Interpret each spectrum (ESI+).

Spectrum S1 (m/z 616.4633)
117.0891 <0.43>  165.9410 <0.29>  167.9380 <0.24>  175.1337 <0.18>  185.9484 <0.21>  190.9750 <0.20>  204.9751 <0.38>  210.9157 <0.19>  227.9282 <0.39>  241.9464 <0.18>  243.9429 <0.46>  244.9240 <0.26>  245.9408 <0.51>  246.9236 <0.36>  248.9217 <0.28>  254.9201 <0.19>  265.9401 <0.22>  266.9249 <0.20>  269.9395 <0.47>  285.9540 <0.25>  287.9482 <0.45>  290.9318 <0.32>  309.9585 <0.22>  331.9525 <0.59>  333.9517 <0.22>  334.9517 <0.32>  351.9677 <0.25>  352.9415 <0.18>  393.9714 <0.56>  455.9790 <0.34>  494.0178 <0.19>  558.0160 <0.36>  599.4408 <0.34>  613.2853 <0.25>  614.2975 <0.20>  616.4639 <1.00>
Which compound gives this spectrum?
Best ion formula, uncertain: C30H66NO11+. This scan alone may not settle the call. Much of the strong signal is not assigned to this ion. Eluted at 5.0 min.

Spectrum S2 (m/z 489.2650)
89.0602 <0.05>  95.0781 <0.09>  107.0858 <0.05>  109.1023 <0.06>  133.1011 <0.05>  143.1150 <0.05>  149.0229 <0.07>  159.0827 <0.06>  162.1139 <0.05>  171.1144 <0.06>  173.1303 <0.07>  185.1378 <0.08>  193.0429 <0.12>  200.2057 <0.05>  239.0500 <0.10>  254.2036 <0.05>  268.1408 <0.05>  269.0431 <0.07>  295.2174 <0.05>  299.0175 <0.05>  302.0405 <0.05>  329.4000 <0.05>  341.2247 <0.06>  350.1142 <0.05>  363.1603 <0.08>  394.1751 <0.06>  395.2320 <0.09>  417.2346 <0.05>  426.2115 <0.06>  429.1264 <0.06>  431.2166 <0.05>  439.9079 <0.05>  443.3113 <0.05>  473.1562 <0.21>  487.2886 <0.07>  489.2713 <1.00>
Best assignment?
Small ions: 107.0858 C8H11+, 89.0602 C4H9O2+. Often a marker: 89.0602 (polyethylene glycol unit); isomers are possible. Formula: undetermined. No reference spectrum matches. Eluted at 5.0 min.

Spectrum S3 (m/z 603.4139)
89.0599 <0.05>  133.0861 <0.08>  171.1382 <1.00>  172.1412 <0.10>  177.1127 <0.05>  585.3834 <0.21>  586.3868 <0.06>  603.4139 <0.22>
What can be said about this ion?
Small ions: 171.1382 C10H19O2+, 89.0599 C4H9O2+. Tentative formulas, best first: C38H55N2O4+ (79% of fragment height). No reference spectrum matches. Eluted at 5.0 min.

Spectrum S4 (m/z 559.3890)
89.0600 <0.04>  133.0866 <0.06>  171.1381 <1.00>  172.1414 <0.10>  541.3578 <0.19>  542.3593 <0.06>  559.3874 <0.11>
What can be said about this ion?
Small ions: 171.1381 C10H19O2+. Formula: undetermined. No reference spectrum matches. Eluted at 5.0 min.

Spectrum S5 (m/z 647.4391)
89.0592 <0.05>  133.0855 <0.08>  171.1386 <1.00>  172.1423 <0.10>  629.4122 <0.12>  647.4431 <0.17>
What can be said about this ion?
Small ions: 171.1386 C10H19O2+, 89.0592 C4H9O2+. Formula: undetermined. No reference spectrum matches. Eluted at 5.0 min.

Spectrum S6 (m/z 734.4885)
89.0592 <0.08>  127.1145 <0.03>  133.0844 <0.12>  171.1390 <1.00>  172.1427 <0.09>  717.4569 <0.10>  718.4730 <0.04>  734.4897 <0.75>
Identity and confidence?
Best ion formula, uncertain: C34H72NO15+. This ion alone may not settle the call. Eluted at 5.0 min.

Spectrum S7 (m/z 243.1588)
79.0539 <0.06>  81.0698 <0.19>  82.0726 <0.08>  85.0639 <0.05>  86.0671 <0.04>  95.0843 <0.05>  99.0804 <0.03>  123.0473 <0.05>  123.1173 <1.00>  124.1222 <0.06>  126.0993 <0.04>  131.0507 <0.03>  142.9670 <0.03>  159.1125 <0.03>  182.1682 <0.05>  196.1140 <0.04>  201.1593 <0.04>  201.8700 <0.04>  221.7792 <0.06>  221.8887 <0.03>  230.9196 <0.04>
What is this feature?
Best ion formula, uncertain: C13H23O4+. (p = 0.64). Eluted at 5.0 min.
Possible structures for C13H22O4 [M+H]+ (probability): COC(=O)C1(C)CCC(C(=O)OC)(C(C)C)C1 (12%); [2-(acetyloxymethyl)-3-methylcyclohexyl]methyl acetate, CC(=O)OCC1CCCC(C)C1COC(C)=O (4%); CC(=O)OCC1CCCCC1(C)COC(C)=O (3%); none of these (81%)
Peaks: 79.0539: C6H7+; 81.0698: C6H9+; 85.0639: C5H9O+; 123.1173: C9H15+

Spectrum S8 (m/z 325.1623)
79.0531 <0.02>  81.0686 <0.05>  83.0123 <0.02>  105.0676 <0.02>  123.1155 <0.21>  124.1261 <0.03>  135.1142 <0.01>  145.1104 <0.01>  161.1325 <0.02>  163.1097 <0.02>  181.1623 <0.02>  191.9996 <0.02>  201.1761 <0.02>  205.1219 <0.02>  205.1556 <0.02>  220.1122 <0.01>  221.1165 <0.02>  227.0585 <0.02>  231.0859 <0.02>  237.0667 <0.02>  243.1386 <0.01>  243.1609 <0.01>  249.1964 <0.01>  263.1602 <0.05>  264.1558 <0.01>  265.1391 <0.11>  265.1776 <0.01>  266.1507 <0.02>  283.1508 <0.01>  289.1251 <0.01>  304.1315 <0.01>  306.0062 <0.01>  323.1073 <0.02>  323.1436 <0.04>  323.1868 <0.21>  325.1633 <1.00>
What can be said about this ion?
Best ion formula, uncertain: C15H26NaO6+. This scan alone may not settle the call. Eluted at 5.0 min.

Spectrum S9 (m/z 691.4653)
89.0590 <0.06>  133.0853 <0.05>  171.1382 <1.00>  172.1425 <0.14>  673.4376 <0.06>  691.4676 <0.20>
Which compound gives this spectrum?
[M+NH4]+ of C32H64O14; best candidate, uncertain: CCCCCCCC(=O)OCCOCCOCCOCCOCCOCCOCCOCCOCCOCCOCCOCCO. What was isolated is the M+1 isotope of that ion. (p = 0.52). Eluted at 5.1 min.

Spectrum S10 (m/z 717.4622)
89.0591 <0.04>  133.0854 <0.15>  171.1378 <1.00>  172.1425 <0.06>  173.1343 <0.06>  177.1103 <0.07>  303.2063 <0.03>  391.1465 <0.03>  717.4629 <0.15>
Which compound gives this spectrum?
[M+H]+ of C34H68O15, probably CCCCCCCC(=O)OCCOCCOCCOCCOCCOCCOCCOCCOCCOCCOCCOCCOCCO. Likely class: Fatty Acyls. (p = 0.71). Eluted at 5.1 min.
Possible structures for C34H68O15 [M+H]+ (probability): CCCCCCCC(=O)OCCOCCOCCOCCOCCOCCOCCOCCOCCOCCOCCOCCOCCO (71%); none of these (29%)
Peaks: 89.0591: C4H9O2+ from *CCOCCO; 171.1378: C10H19O2+ from *CCOC(=O)CCCCCCC; 717.4629: C34H69O15+ precursor

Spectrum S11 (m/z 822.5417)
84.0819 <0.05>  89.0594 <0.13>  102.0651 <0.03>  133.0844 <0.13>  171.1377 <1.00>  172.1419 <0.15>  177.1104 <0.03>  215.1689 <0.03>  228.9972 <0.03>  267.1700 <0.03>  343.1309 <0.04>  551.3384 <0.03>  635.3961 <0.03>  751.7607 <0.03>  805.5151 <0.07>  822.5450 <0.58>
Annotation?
Best ion formula, uncertain: C38H80NO17+. This ion alone may not settle the call. (p = 0.67). Eluted at 5.1 min.
Peaks: 89.0594: C4H9O2+; 171.1377: C10H19O2+; 805.5151: C38H77O17+ (loss of NH3); 822.5450: C38H80NO17+ precursor

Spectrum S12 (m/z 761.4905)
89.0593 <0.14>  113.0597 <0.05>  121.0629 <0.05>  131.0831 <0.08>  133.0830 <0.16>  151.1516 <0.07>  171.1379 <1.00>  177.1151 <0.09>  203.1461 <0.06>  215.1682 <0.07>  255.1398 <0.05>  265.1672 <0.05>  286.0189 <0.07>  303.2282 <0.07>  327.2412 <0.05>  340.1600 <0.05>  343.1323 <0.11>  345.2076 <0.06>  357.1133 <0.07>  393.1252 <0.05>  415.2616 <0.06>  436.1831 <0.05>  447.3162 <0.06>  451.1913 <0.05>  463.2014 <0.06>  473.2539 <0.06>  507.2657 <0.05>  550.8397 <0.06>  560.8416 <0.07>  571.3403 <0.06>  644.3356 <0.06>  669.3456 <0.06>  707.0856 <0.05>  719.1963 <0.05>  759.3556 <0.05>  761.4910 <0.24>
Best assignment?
Best ion formula, uncertain: C36H73O16+. (p = 0.81). Eluted at 5.1 min.
Possible structures for C36H72O16 [M+H]+ (probability): CCCCC(CC)C(=O)OCCOCCOCCOCCOCCOCCOCCOCCOCCOCCOCCOCCOCCOCCO (15%); CCCCCCCC(=O)OCCOCCOCCOCCOCCOCCOCCOCCOCCOCCOCCOCCOCCOCCO (11%); none of these (74%)
Peaks: 89.0593: C4H9O2+; 113.0597: C6H9O2+; 171.1379: C10H19O2+; 343.1323: C23H19O3+; 415.2616: C29H35O2+; 463.2014: C17H35O14+; 507.2657: C20H43O14+; 761.4910: C36H73O16+ precursor

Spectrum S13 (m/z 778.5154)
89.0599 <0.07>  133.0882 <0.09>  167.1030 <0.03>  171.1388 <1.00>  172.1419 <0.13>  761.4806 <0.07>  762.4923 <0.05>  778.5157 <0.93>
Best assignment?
Ion formula C36H76NO16+; adduct and structure open. This ion alone may not settle the call. Eluted at 5.1 min.

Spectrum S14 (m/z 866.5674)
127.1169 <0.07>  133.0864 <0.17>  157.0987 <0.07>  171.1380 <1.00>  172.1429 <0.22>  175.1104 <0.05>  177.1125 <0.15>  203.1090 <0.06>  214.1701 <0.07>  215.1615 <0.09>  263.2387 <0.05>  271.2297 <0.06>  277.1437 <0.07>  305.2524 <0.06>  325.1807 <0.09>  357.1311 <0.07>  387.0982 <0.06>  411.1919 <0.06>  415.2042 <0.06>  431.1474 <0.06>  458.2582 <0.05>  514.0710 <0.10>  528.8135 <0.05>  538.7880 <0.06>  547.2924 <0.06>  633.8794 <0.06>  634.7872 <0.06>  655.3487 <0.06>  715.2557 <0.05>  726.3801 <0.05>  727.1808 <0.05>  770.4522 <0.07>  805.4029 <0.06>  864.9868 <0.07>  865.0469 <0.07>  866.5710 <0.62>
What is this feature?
[M+NH4]+ of C40H80O18; best candidate, uncertain: CCCCCCCC(=O)OCCOCCOCCOCCOCCOCCOCCOCCOCCOCCOCCOCCOCCOCCOCCOCCO. Likely class: Fatty Acyls. This scan alone may not settle the call. (p = 0.68). Eluted at 5.1 min.
Possible structures for C40H80O18 [M+NH4]+ (probability): CCCCCCCC(=O)OCCOCCOCCOCCOCCOCCOCCOCCOCCOCCOCCOCCOCCOCCOCCOCCO (68%); none of these (32%)
Peaks: 171.1380: C10H19O2+; 175.1104: C12H15O+; 177.1125: C8H17O4+; 277.1437: C16H21O4+; 325.1807: C21H25O3+; 357.1311: C20H21O6+; 415.2042: C31H27O+; 458.2582: C19H40NO11+; 547.2924: C23H47O14+; 866.5710: C40H84NO18+ precursor

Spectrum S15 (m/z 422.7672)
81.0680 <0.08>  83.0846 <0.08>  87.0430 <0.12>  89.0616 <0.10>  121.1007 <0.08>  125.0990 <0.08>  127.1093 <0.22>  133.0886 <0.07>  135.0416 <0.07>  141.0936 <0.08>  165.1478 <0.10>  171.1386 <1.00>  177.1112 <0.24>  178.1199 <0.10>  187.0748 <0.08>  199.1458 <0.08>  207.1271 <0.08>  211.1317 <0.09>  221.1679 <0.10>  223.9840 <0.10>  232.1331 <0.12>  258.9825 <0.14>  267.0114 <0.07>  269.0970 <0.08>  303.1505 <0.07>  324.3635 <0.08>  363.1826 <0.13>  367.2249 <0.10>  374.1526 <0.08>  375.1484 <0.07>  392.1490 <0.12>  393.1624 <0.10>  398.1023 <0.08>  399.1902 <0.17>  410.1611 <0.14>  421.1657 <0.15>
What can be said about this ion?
Small ions: 171.1386 C10H19O2+, 121.1007 C9H13+, 87.0430 C4H7O2+, 83.0846 C6H11+. Formula: undetermined. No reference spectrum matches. Eluted at 5.1 min.

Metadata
Species: Homo sapiens
Mass spectrometer: maXis
Study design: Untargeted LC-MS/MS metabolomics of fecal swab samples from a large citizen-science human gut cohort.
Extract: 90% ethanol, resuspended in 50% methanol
Material: feces
Project: AmericanGut3K dataset
